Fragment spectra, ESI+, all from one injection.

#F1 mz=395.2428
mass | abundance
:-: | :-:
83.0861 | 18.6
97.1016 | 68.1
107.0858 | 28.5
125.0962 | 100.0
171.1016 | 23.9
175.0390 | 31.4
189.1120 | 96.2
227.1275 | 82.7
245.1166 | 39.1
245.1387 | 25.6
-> Best ion formula, uncertain: C22H35O6+. This spectrum alone may not be enough to confirm it. Retention 239 s.
Peaks:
  245.1387 = C12H21O5+ (C10H14O lost)
  227.1275 = C12H19O4+ (C10H16O2 lost)
  189.1120 = C9H17O4+
  175.0390 = C10H7O3+
  171.1016 = C9H15O3+
  125.0962 = C8H13O+
  107.0858 = C8H11+
  97.1016 = C7H13+
  83.0861 = C6H11+

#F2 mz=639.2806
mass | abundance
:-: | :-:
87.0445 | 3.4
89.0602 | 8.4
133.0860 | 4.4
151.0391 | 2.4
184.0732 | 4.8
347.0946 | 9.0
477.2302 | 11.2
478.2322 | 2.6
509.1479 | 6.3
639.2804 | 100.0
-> Precursor loses C6H10O5 to 477.2302. By mass alone: 89.0602 C4H9O2+, 87.0445 C4H7O2+. Commonly read as 89.0602 (polyethylene glycol unit), though other structures fit. No formula scored well. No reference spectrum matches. Retention 193 s.

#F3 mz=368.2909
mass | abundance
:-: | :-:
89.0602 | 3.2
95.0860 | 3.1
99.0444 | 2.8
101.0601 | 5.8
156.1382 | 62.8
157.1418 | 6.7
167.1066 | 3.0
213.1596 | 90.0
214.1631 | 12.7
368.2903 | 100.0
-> Best ion formula, uncertain: C20H38N3O3+. Retention 223 s.
Peaks:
  368.2903 = C20H38N3O3+ (precursor)
  213.1596 = C11H21N2O2+ (C9H17NO lost)
  156.1382 = C9H18NO+
  101.0601 = C5H9O2+

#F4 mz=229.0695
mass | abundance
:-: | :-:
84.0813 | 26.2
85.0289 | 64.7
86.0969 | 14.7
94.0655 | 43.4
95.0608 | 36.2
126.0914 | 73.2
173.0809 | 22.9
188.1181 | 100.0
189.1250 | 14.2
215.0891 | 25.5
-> Best ion formula, uncertain: C9H10N4NaO2+. Another ion of the same compound would help confirm this. Retention 35 s.

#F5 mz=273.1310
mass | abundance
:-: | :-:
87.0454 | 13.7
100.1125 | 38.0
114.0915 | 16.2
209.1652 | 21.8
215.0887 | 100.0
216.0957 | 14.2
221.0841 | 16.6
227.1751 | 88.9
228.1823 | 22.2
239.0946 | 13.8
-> By mass alone: 114.0915 C6H12NO+, 100.1125 C6H14N+. No formula scored well. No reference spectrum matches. Retention 75 s.

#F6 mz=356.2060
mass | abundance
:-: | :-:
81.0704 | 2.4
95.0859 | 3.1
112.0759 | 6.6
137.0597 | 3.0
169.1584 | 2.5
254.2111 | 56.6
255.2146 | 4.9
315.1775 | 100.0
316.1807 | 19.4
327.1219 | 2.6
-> Best ion formula, uncertain: C18H30NO6+. This spectrum alone may not be enough to confirm it. Retention 212 s.

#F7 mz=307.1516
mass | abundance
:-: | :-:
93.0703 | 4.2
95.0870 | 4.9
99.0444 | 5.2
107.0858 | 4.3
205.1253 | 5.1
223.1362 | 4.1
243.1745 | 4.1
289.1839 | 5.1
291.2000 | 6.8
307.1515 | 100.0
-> Ion C15H24NaO5+, likely [M+Na]+ of C15H24O5; structure open. Retention 225 s.
Peaks:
  307.1515 = C15H24NaO5+ (precursor)
  107.0858 = C8H11+
  99.0444 = C5H7O2+
  93.0703 = C7H9+

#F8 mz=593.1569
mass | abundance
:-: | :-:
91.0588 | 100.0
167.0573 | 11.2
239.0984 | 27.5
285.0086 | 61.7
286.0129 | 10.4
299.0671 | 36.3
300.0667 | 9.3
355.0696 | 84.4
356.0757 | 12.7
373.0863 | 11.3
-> Likely siloxane background ion. Retention 25 s.

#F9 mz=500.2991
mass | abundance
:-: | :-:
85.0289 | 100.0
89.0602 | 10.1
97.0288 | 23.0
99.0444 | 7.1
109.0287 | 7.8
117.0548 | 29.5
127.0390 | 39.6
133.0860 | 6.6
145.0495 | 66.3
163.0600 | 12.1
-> By mass alone: 127.0390 C6H7O3+, 117.0548 C5H9O3+, 109.0287 C6H5O2+, 99.0444 C5H7O2+, 97.0288 C5H5O2+, 89.0602 C4H9O2+, 85.0289 C4H5O2+. Ranked ion formulas (unconfirmed): C29H42NO6+, score 0.38; C22H47NO9P+, score 0.12. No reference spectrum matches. Retention 226 s.

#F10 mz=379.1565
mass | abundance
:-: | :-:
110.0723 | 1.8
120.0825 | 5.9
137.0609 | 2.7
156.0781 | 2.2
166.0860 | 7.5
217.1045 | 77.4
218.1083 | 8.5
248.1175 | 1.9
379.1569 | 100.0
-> Ion C14H28NaO10+, likely [M+Na]+ of C14H28O10; structure open. Retention 35 s.
Ranked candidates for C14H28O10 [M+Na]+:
  OCCOCCOCCOCCOC1OC(CO)C(O)C(O)C1O (0.48)
  other (0.52)
Peaks:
  379.1569 = C14H28NaO10+ (precursor)
  217.1045 = C8H18NaO5+ (C6H10O5 lost)

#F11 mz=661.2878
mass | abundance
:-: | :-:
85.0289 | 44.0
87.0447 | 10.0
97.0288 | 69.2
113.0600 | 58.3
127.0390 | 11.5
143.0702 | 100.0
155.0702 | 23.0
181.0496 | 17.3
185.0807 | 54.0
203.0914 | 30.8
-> Best ion formula, uncertain: C27H49O18+. Retention 130 s.
Peaks:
  203.0914 = C9H15O5+
  185.0807 = C9H13O4+
  181.0496 = C9H9O4+
  155.0702 = C8H11O3+
  143.0702 = C7H11O3+
  127.0390 = C6H7O3+
  113.0600 = C6H9O2+
  97.0288 = C5H5O2+
  87.0447 = C4H7O2+
  85.0289 = C4H5O2+

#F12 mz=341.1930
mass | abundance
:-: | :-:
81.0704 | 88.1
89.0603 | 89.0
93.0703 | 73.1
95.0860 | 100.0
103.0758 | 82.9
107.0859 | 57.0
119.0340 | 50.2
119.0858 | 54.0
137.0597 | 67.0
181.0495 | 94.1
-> By mass alone: 119.0858 C9H11+, 107.0859 C8H11+, 103.0758 C5H11O2+, 95.0860 C7H11+, 93.0703 C7H9+, 89.0603 C4H9O2+, 81.0704 C6H9+. Commonly read as 89.0603 (polyethylene glycol unit), though other structures fit. Ranked ion formulas (unconfirmed): C16H30NaO6+, score 0.23. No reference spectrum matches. Retention 213 s.

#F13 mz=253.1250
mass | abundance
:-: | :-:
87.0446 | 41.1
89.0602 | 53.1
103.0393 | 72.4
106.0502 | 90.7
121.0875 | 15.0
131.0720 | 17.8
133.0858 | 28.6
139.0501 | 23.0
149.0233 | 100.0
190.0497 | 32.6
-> By mass alone: 89.0602 C4H9O2+, 87.0446 C4H7O2+. Commonly read as 89.0602 (polyethylene glycol unit), though other structures fit. No formula scored well. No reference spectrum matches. Retention 38 s.

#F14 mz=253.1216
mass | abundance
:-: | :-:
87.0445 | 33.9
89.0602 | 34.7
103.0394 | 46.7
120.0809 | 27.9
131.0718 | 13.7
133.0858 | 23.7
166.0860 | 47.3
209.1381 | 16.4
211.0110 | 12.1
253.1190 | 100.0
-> Ranked ion formulas (unconfirmed): C9H21N2O4S+, score 0.50. If right, neutral C9H20N2O4S, [M+H]+. Under C9H21N2O4S+: main product ions: 166.0860 C9H12NO2+, 120.0809 C8H10N+, 103.0394 C4H7O3+, 89.0602 C4H9O2+, 87.0445 C4H7O2+. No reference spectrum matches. Retention 53 s.

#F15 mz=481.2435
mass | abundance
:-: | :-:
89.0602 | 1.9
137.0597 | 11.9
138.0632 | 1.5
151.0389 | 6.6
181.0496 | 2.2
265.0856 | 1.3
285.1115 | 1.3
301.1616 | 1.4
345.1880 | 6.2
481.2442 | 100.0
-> By mass alone: 89.0602 C4H9O2+. Commonly read as 89.0602 (polyethylene glycol unit), though other structures fit. No formula scored well. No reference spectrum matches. Retention 159 s.

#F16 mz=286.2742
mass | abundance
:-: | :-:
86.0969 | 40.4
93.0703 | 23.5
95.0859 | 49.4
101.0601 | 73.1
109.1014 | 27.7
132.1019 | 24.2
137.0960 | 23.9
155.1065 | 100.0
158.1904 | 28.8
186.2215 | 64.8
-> Ranked ion formulas (unconfirmed): C17H36NO2+, score 0.81. If right, neutral C17H35NO2, [M+H]+. Under C17H36NO2+: assigned ions: 186.2215 C12H28N+, 158.1904 C10H24N+, 155.1065 C9H15O2+, 137.0960 C9H13O+, 132.1019 C6H14NO2+, 109.1014 C8H13+, 101.0601 C5H9O2+, 95.0859 C7H11+, 93.0703 C7H9+, 86.0969 C5H12N+. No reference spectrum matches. Retention 249 s.

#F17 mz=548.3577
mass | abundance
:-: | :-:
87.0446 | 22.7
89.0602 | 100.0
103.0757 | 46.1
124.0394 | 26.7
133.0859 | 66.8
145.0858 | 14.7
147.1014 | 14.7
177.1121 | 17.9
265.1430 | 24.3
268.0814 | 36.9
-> Ranked ion formulas (unconfirmed): C31H50NO7+, score 0.73. Under C31H50NO7+: assigned ions: 268.0814 C12H14NO6+, 265.1430 C15H21O4+, 147.1014 C7H15O3+, 145.0858 C7H13O3+, 124.0394 C6H6NO2+, 103.0757 C5H11O2+, 87.0446 C4H7O2+. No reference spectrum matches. Retention 164 s.

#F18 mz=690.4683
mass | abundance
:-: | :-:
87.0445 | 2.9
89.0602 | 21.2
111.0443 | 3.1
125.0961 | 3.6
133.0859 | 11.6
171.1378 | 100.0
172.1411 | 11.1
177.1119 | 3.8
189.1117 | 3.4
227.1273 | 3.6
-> By mass alone: 89.0602 C4H9O2+. Commonly read as 89.0602 (polyethylene glycol unit), though other structures fit. Ranked ion formulas (unconfirmed): C36H69NO9P+, score 0.32. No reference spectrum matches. Retention 278 s.

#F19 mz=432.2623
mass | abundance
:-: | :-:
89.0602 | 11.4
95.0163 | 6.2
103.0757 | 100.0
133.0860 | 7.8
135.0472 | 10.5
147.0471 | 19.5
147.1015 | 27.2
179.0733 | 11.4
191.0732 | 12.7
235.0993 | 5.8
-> By mass alone: 103.0757 C5H11O2+, 89.0602 C4H9O2+. No formula scored well. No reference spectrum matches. Retention 155 s.

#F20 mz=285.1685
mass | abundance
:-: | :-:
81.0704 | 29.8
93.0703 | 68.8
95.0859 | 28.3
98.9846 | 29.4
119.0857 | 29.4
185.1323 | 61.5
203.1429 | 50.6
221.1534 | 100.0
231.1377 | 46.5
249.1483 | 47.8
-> Ion C15H25O5+, likely [M+H]+ of C15H24O5; structure open. Retention 227 s.
Peaks:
  249.1483 = C15H21O3+ (2 H2O lost)
  231.1377 = C15H19O2+ (3 H2O lost)
  221.1534 = C14H21O2+ (CH2O2 + H2O lost)
  203.1429 = C14H19O+ (CH6O4 lost)
  185.1323 = C14H17+ (CH8O5 lost)
  119.0857 = C9H11+ (C6H14O5 lost)
  95.0859 = C7H11+ (C8H14O5 lost)
  93.0703 = C7H9+ (C8H16O5 lost)
  81.0704 = C6H9+

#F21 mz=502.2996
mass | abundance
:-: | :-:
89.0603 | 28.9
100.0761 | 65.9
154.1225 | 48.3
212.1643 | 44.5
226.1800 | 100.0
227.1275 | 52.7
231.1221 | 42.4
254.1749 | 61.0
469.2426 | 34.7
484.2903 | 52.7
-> Ion C25H44NO9+, likely [M+H]+ of C25H43NO9; structure open. Retention 258 s.
Peaks:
  484.2903 = C25H42NO8+ (H2O lost)
  254.1749 = C14H24NO3+
  231.1221 = C11H19O5+
  227.1275 = C12H19O4+
  226.1800 = C13H24NO2+
  212.1643 = C12H22NO2+
  154.1225 = C9H16NO+
  100.0761 = C5H10NO+
  89.0603 = C4H9O2+

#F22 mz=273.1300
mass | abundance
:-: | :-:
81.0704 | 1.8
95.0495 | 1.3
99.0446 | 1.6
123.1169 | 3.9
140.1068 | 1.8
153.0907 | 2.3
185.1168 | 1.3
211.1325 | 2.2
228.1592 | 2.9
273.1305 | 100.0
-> By mass alone: 123.1169 C9H15+, 95.0495 C6H7O+, 81.0704 C6H9+. No formula scored well. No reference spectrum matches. Retention 113 s.

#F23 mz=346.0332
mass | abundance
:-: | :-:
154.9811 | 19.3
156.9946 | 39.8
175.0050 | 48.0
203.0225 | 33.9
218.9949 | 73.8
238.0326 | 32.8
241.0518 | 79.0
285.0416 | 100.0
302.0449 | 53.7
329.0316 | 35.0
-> Probably not a sample metabolite as such: iron adduct ion, FeC12H18O8+. Retention 51 s.

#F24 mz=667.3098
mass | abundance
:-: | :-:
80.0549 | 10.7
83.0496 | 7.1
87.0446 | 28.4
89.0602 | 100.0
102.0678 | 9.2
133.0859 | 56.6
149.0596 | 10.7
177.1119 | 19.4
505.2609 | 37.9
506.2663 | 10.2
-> By mass alone: 89.0602 C4H9O2+, 87.0446 C4H7O2+, 83.0496 C5H7O+. Commonly read as 89.0602 (polyethylene glycol unit), though other structures fit. No formula scored well. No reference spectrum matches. Retention 221 s.

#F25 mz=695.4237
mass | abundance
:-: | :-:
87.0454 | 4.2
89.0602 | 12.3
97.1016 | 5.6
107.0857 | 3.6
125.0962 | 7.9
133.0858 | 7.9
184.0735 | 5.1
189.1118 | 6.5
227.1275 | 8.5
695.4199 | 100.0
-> By mass alone: 125.0962 C8H13O+, 107.0857 C8H11+, 97.1016 C7H13+, 89.0602 C4H9O2+. Commonly read as 89.0602 (polyethylene glycol unit), though other structures fit. No formula scored well. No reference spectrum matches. Retention 279 s.

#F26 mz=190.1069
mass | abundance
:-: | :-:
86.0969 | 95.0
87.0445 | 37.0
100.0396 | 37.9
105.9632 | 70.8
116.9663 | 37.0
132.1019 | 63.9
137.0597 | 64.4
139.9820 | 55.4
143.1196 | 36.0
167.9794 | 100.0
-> Composition C8H16NO4+; not identified further. Some main peaks are unassigned, so the spectrum may be mixed. Retention 42 s.

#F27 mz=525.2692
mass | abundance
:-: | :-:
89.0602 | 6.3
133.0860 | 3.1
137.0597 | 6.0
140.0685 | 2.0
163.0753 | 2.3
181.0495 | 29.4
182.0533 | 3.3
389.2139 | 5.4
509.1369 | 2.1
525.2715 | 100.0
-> By mass alone: 89.0602 C4H9O2+. Commonly read as 89.0602 (polyethylene glycol unit), though other structures fit. No formula scored well. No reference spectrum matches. Retention 166 s.

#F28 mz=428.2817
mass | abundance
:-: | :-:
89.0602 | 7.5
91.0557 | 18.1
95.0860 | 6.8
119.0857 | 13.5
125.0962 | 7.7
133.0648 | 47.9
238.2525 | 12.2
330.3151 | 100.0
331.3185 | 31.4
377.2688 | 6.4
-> By mass alone: 125.0962 C8H13O+, 119.0857 C9H11+, 95.0860 C7H11+, 89.0602 C4H9O2+. No formula scored well. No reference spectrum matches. Retention 247 s.

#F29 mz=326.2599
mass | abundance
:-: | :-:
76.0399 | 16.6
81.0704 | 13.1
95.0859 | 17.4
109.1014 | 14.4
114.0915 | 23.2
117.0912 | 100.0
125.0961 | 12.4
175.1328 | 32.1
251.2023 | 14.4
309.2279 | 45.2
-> By mass alone: 125.0961 C8H13O+, 117.0912 C6H13O2+, 114.0915 C6H12NO+, 109.1014 C8H13+, 95.0859 C7H11+, 81.0704 C6H9+, 76.0399 C2H6NO2+. No formula scored well. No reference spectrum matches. Retention 172 s.

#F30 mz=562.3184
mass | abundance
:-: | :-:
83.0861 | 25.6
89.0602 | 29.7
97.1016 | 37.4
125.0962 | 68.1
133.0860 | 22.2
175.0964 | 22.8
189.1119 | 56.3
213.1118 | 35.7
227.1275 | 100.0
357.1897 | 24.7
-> By mass alone: 125.0962 C8H13O+, 97.1016 C7H13+, 89.0602 C4H9O2+, 83.0861 C6H11+. Commonly read as 89.0602 (polyethylene glycol unit), though other structures fit. No formula scored well. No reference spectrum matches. Retention 285 s.

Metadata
Listed for the study as a whole: Homo sapiens, environmental samples
MS platform: Orbitrap (Q-Exactive)
Preparation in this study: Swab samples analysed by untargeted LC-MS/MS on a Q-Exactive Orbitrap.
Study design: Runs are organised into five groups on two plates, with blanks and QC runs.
Material: swab
